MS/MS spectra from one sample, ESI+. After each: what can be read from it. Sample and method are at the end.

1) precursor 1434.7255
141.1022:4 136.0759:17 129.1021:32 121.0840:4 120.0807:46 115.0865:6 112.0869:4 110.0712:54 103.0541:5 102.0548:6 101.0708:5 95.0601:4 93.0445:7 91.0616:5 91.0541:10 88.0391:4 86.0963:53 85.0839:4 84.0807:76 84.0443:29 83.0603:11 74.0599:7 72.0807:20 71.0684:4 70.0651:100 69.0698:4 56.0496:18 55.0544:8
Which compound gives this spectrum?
Low-mass fragments fit 120.0807 C8H10N+, 110.0712 C5H8N3+, 86.0963 C5H12N+, 84.0807 C5H10N+, 70.0651 C4H8N+. Possible markers: 120.0807 (phenylalanine immonium), 110.0712 (histidine immonium), 86.0963 (leucine or isoleucine immonium). RT 5.5 min.

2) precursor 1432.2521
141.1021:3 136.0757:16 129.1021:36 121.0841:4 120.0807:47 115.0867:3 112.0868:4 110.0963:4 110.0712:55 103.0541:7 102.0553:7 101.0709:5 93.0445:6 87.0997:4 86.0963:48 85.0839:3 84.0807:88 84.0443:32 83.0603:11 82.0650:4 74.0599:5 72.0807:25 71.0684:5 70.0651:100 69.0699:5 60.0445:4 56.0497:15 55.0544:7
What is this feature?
Low-mass fragments fit 120.0807 C8H10N+, 110.0712 C5H8N3+, 86.0963 C5H12N+, 84.0807 C5H10N+, 70.0651 C4H8N+. Possible markers: 120.0807 (phenylalanine immonium), 110.0712 (histidine immonium), 86.0963 (leucine or isoleucine immonium). RT 5.5 min.

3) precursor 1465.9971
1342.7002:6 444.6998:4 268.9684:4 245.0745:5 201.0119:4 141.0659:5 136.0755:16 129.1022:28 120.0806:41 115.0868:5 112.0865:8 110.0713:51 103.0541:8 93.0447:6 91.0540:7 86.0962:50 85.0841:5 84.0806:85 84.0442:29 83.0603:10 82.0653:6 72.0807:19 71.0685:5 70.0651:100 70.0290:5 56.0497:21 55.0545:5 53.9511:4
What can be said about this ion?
Low-mass fragments fit 120.0806 C8H10N+, 110.0713 C5H8N3+, 86.0962 C5H12N+, 84.0806 C5H10N+, 70.0651 C4H8N+. Possible markers: 120.0806 (phenylalanine immonium), 110.0713 (histidine immonium), 86.0962 (leucine or isoleucine immonium). RT 5.5 min.

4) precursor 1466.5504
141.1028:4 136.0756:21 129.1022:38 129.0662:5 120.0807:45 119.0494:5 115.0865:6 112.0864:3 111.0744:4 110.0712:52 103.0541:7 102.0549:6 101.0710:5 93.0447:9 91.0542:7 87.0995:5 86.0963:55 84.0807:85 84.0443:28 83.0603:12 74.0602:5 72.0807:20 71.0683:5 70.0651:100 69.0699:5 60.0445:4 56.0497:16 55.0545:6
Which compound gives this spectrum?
Low-mass fragments fit 120.0807 C8H10N+, 110.0712 C5H8N3+, 86.0963 C5H12N+, 84.0807 C5H10N+, 70.0651 C4H8N+. Possible markers: 120.0807 (phenylalanine immonium), 110.0712 (histidine immonium), 86.0963 (leucine or isoleucine immonium). RT 5.6 min.

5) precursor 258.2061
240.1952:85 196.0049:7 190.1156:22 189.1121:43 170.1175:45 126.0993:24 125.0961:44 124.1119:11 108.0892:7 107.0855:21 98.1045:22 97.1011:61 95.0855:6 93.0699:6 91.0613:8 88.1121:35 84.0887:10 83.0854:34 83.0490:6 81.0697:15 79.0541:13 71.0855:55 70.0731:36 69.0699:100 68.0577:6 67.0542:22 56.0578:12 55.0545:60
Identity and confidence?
Precursor loses H2O to 240.1952. [M+H]+ of C14H27NO3; a weak lead is 9-oxo-9-(pentylamino)nonanoic acid, CCCCCNC(=O)CCCCCCCC(=O)O or something close to it. Confidence 0.51. RT 5.6 min.
Candidates for C14H27NO3 [M+H]+, with the chance of each: 9-oxo-9-(pentylamino)nonanoic acid, CCCCCNC(=O)CCCCCCCC(=O)O, p=0.23; CCC(C)CNC(=O)CCCCCCCC(=O)O (in silico), p=0.05; not listed, p=0.72

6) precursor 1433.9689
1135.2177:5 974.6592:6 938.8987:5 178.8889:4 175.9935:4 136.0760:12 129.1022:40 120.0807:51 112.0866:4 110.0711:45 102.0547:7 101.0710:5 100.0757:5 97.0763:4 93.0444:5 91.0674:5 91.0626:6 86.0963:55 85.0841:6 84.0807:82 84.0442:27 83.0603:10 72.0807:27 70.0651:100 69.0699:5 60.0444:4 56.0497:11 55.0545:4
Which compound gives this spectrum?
Low-mass fragments fit 120.0807 C8H10N+, 110.0711 C5H8N3+, 86.0963 C5H12N+, 84.0807 C5H10N+, 70.0651 C4H8N+. Possible markers: 120.0807 (phenylalanine immonium), 110.0711 (histidine immonium), 86.0963 (leucine or isoleucine immonium). RT 5.6 min.

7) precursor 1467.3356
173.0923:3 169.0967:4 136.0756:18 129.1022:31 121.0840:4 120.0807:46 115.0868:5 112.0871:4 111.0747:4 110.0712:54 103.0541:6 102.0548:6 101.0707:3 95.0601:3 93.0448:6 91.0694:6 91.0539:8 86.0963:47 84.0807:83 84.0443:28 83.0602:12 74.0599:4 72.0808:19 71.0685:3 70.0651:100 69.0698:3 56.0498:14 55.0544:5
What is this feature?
Low-mass fragments fit 120.0807 C8H10N+, 110.0712 C5H8N3+, 86.0963 C5H12N+, 84.0807 C5H10N+, 70.0651 C4H8N+. Possible markers: 120.0807 (phenylalanine immonium), 110.0712 (histidine immonium), 86.0963 (leucine or isoleucine immonium). RT 5.7 min.

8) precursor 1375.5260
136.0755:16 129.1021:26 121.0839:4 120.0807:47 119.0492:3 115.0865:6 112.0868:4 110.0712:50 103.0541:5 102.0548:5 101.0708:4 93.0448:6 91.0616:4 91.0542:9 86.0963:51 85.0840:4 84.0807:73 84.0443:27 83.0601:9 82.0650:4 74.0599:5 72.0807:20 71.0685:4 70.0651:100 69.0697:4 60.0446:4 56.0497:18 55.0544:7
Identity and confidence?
Low-mass fragments fit 120.0807 C8H10N+, 110.0712 C5H8N3+, 86.0963 C5H12N+, 84.0807 C5H10N+, 70.0651 C4H8N+. Possible markers: 120.0807 (phenylalanine immonium), 110.0712 (histidine immonium), 86.0963 (leucine or isoleucine immonium). RT 5.6 min.

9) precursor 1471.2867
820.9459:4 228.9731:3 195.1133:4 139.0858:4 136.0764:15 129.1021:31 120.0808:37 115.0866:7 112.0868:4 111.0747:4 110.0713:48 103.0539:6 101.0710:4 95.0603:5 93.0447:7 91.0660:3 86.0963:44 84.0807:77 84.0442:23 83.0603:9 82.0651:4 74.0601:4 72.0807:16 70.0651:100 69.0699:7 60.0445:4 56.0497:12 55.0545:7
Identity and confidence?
Low-mass fragments fit 120.0808 C8H10N+, 110.0713 C5H8N3+, 86.0963 C5H12N+, 84.0807 C5H10N+, 70.0651 C4H8N+. Possible markers: 120.0808 (phenylalanine immonium), 110.0713 (histidine immonium), 86.0963 (leucine or isoleucine immonium). RT 5.5 min.

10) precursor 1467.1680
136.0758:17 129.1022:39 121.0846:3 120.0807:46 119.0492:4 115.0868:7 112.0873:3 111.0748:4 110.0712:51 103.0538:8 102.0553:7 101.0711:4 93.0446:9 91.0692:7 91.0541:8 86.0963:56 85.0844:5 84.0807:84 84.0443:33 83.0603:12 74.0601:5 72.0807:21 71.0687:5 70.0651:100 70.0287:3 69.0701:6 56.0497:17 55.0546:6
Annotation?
Low-mass fragments fit 120.0807 C8H10N+, 110.0712 C5H8N3+, 86.0963 C5H12N+, 84.0807 C5H10N+, 70.0651 C4H8N+. Possible markers: 120.0807 (phenylalanine immonium), 110.0712 (histidine immonium), 86.0963 (leucine or isoleucine immonium). RT 5.6 min.

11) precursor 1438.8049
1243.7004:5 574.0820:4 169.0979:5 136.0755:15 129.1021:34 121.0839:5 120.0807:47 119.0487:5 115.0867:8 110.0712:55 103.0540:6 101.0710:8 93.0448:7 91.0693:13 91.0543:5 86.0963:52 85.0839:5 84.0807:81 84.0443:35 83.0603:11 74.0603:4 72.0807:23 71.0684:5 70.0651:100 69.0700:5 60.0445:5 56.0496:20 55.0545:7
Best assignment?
Low-mass fragments fit 120.0807 C8H10N+, 110.0712 C5H8N3+, 86.0963 C5H12N+, 84.0807 C5H10N+, 70.0651 C4H8N+. Possible markers: 120.0807 (phenylalanine immonium), 110.0712 (histidine immonium), 86.0963 (leucine or isoleucine immonium). RT 5.6 min.

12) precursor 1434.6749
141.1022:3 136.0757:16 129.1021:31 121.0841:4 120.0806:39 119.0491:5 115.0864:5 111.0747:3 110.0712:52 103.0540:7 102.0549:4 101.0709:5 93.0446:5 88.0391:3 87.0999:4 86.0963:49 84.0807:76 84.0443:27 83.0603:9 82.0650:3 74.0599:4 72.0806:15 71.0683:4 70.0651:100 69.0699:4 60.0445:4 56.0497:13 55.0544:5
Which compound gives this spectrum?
Low-mass fragments fit 120.0806 C8H10N+, 110.0712 C5H8N3+, 86.0963 C5H12N+, 84.0807 C5H10N+, 70.0651 C4H8N+. Possible markers: 120.0806 (phenylalanine immonium), 110.0712 (histidine immonium), 86.0963 (leucine or isoleucine immonium). RT 5.6 min.

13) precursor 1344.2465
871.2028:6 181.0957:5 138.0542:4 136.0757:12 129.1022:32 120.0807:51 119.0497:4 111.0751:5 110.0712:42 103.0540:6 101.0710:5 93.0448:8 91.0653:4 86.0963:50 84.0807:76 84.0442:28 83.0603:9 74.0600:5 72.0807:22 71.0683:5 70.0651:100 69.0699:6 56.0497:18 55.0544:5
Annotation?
Low-mass fragments fit 120.0807 C8H10N+, 110.0712 C5H8N3+, 86.0963 C5H12N+, 84.0807 C5H10N+, 70.0651 C4H8N+. Possible markers: 120.0807 (phenylalanine immonium), 110.0712 (histidine immonium), 86.0963 (leucine or isoleucine immonium). RT 5.5 min.

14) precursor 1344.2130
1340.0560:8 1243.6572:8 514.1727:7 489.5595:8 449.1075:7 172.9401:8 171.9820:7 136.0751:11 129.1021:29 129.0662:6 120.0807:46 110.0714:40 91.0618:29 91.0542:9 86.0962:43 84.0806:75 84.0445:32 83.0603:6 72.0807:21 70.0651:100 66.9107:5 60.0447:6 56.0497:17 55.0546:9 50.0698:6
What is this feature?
Low-mass fragments fit 120.0807 C8H10N+, 110.0714 C5H8N3+, 86.0962 C5H12N+, 84.0806 C5H10N+, 70.0651 C4H8N+. Possible markers: 120.0807 (phenylalanine immonium), 110.0714 (histidine immonium), 86.0962 (leucine or isoleucine immonium). RT 5.6 min.

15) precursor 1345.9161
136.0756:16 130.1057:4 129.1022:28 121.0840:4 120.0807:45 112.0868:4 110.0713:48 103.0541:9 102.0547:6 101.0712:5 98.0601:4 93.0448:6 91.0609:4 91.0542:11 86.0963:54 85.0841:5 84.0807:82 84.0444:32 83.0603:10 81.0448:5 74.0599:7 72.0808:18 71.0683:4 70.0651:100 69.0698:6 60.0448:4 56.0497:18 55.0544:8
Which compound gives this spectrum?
Low-mass fragments fit 120.0807 C8H10N+, 110.0713 C5H8N3+, 86.0963 C5H12N+, 84.0807 C5H10N+, 70.0651 C4H8N+. Possible markers: 120.0807 (phenylalanine immonium), 110.0713 (histidine immonium), 86.0963 (leucine or isoleucine immonium). RT 5.5 min.

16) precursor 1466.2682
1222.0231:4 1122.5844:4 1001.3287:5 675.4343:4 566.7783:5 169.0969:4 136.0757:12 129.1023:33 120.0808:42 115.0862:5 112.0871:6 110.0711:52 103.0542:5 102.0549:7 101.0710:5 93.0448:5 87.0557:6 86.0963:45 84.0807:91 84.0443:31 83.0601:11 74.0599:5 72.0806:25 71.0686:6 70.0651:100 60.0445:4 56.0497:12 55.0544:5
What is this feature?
Low-mass fragments fit 120.0808 C8H10N+, 110.0711 C5H8N3+, 86.0963 C5H12N+, 84.0807 C5H10N+, 70.0651 C4H8N+. Possible markers: 120.0808 (phenylalanine immonium), 110.0711 (histidine immonium), 86.0963 (leucine or isoleucine immonium). RT 5.6 min.

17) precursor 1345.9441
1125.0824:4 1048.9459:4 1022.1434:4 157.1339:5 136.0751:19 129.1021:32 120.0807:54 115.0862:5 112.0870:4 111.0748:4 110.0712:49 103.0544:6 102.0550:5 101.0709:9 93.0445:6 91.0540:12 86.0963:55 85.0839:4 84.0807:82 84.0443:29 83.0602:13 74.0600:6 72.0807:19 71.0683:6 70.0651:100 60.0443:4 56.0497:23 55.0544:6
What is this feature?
Low-mass fragments fit 120.0807 C8H10N+, 110.0712 C5H8N3+, 86.0963 C5H12N+, 84.0807 C5H10N+, 70.0651 C4H8N+. Possible markers: 120.0807 (phenylalanine immonium), 110.0712 (histidine immonium), 86.0963 (leucine or isoleucine immonium). RT 5.6 min.

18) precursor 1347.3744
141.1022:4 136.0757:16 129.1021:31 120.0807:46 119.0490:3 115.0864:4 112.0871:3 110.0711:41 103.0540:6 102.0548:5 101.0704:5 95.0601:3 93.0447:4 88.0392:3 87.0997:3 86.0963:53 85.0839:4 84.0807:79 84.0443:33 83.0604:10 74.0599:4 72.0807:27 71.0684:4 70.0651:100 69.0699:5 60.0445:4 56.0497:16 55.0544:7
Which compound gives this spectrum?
Low-mass fragments fit 120.0807 C8H10N+, 110.0711 C5H8N3+, 86.0963 C5H12N+, 84.0807 C5H10N+, 70.0651 C4H8N+. Possible markers: 120.0807 (phenylalanine immonium), 110.0711 (histidine immonium), 86.0963 (leucine or isoleucine immonium). RT 5.5 min.

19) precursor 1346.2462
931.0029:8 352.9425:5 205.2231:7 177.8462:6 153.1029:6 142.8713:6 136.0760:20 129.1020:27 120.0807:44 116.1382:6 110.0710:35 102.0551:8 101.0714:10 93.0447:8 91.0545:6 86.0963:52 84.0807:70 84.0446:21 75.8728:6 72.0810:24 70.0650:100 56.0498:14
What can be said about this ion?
Low-mass fragments fit 120.0807 C8H10N+, 110.0710 C5H8N3+, 86.0963 C5H12N+, 84.0807 C5H10N+, 70.0650 C4H8N+. Possible markers: 120.0807 (phenylalanine immonium), 110.0710 (histidine immonium), 86.0963 (leucine or isoleucine immonium). RT 5.7 min.

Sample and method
Source: Mus musculus
MS platform: Q Exactive
Material: blood serum
Extract: 70% methanol
Genotype: Baat knockout
Project: BAAT knockout mouse metabolome
Keywords: Mouse, bile acid, BAAT
Repository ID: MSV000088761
